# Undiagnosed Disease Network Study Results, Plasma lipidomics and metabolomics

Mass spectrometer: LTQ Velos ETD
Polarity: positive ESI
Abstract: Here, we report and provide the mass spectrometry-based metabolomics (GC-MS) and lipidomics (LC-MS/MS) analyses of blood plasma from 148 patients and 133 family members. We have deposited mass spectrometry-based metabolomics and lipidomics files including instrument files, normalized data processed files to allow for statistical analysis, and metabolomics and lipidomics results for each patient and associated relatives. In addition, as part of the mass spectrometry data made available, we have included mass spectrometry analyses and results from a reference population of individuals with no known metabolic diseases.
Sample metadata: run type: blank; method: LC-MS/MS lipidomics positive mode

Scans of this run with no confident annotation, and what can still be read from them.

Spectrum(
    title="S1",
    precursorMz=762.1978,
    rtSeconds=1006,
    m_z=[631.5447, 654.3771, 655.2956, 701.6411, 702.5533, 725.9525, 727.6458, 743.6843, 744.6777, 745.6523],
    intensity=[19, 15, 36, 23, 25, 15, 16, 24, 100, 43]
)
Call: Reads as siloxane background ion. A better scan would help confirm this.

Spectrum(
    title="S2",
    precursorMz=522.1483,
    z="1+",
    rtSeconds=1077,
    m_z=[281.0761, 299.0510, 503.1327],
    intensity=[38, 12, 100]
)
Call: Reads as siloxane background ion. A better scan would help confirm this.

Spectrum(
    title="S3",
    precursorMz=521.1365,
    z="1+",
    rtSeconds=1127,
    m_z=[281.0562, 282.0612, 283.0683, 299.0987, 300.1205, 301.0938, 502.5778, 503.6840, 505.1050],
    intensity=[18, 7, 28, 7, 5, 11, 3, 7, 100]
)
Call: Candidate ion formulas, none certain: C27H25N2O7S+ 0.22.

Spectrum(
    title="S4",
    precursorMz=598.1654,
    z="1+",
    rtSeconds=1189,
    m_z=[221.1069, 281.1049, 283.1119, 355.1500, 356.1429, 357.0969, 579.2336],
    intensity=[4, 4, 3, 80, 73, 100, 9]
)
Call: Candidate ion formulas, none certain: C28H28N3O12+ 0.28.

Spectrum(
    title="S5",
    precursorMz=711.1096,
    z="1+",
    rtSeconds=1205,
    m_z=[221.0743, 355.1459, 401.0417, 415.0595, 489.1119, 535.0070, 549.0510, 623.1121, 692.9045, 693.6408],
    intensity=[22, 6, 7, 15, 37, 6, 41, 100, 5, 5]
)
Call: Reads as siloxane background ion. A better scan would help confirm this.

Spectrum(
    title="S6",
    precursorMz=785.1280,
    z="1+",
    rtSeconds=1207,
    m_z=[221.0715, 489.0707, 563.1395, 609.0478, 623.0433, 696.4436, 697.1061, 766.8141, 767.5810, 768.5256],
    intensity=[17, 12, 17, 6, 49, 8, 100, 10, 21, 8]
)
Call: Reads as siloxane background ion. A better scan would help confirm this.

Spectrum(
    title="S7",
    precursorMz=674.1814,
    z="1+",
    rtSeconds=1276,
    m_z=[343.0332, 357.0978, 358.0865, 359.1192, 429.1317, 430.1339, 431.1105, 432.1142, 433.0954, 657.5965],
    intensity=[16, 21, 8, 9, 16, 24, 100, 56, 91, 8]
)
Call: Candidate ion formulas, none certain: C30H32N3O15+ 0.31.

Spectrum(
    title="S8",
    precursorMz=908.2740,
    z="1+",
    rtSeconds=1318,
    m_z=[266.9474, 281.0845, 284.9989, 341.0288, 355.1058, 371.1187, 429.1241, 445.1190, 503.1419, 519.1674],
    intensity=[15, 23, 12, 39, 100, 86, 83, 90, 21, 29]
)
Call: Reads as siloxane background ion. A better scan would help confirm this.

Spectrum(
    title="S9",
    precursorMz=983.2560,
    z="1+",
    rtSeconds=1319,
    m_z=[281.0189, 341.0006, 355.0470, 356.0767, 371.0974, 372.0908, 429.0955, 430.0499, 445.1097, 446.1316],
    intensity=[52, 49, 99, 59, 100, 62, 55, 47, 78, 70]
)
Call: Reads as siloxane background ion. A better scan would help confirm this.

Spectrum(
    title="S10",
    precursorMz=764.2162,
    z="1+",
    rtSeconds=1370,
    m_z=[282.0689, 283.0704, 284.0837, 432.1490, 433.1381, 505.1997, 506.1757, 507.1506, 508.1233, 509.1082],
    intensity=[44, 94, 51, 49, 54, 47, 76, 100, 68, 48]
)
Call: Tentative composition C38H38NO16+.
Peaks:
  432.1490 = C18H26NO11+
  505.1997 = C33H29O5+
  506.1757 = C35H24NO3+
  507.1506 = C27H25NO9+•
  508.1233 = C26H22NO10+
  509.1082 = C26H21O11+

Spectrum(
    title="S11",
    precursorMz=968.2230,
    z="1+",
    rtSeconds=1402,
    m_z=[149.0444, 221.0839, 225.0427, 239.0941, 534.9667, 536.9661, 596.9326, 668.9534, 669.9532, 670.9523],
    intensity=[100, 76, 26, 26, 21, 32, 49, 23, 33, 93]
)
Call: Low-mass fragments fit 149.0444 C5H9O5+.

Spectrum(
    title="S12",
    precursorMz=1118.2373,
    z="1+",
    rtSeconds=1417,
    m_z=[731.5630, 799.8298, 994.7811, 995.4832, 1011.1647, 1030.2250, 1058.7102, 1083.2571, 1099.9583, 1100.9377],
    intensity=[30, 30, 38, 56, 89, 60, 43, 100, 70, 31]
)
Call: Unknown.

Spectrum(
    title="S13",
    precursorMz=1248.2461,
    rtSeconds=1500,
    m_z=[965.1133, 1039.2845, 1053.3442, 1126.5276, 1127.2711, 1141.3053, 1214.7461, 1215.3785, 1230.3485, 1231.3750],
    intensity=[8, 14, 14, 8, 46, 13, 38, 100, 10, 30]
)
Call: Tentative composition C80H163N2O6+. This ion alone may not settle the call. Much of the strong signal is not assigned to this ion.

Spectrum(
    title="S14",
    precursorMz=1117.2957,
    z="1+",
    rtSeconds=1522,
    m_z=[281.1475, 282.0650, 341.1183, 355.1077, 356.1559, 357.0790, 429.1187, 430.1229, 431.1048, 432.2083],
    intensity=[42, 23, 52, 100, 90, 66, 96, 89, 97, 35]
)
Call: Reads as siloxane background ion. A better scan would help confirm this.

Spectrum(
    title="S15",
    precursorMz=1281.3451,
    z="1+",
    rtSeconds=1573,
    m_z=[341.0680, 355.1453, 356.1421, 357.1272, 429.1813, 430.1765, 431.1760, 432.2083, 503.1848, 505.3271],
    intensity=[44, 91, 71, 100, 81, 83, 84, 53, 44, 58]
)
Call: Reads as siloxane background ion. A better scan would help confirm this.
